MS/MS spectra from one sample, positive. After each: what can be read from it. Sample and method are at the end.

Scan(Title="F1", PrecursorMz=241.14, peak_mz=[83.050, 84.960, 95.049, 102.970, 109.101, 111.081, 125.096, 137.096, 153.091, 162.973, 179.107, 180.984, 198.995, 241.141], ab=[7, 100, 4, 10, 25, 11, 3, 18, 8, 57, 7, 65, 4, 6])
Likely inorganic or metal-containing ion. This scan alone may not settle the call. Confidence 0.74. tR 100 s.

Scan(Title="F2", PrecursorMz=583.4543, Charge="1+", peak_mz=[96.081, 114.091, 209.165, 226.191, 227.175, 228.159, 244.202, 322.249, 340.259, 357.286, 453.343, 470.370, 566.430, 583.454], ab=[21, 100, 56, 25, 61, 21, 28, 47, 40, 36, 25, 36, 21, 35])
By mass alone: 114.091 C6H12NO+, 96.081 C6H10N+. tR 98 s.

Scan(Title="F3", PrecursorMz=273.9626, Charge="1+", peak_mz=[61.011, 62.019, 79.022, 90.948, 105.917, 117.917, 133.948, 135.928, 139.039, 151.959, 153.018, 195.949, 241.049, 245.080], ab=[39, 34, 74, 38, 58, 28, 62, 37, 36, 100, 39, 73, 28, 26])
Likely inorganic or metal-containing ion. Confidence 0.80. tR 98 s.

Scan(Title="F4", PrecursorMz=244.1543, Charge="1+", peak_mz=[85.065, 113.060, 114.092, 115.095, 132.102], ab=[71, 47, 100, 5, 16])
By mass alone: 132.102 C6H14NO2+, 114.092 C6H12NO+, 113.060 C6H9O2+, 85.065 C5H9O+. tR 99 s.

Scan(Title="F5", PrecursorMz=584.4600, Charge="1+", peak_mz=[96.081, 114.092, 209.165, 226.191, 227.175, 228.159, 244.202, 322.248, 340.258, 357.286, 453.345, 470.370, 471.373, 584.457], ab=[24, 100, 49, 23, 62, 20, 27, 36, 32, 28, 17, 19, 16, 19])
Ion formula probably C30H59N6O5+. The selected precursor is its M+1 isotope peak. Confidence 0.60. tR 99 s.

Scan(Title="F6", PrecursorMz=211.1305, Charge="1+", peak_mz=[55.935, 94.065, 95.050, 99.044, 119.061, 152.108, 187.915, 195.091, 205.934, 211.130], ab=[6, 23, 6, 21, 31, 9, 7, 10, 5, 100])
By mass alone: 152.108 C9H14NO+. tR 97 s.

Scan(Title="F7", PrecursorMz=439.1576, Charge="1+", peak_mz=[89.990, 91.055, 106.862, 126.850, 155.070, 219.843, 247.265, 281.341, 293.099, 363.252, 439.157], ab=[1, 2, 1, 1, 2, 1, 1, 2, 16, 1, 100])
By mass alone: 155.070 C8H11O3+, 91.055 C7H7+. tR 99 s.

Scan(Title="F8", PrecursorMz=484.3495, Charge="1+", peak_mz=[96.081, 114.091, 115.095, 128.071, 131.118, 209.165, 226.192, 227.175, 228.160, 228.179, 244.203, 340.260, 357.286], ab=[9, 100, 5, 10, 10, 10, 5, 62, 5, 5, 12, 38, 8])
By mass alone: 131.118 C6H15N2O+, 128.071 C6H10NO2+, 114.091 C6H12NO+, 96.081 C6H10N+. tR 98 s.

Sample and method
Sample origin: Euphorbiaceae
MS platform: Q-Exactive Plus
Preparation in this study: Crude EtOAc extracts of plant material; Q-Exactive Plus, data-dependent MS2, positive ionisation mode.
Method: Q-Exactive Plus, ddMS2, positive mode
Material: plant crude extract
Setting: New Caledonia
Extract: ethyl acetate
Project: New Caledonian Euphorbiaceae part1
Keywords: euphorbiaceae, new-caledonia
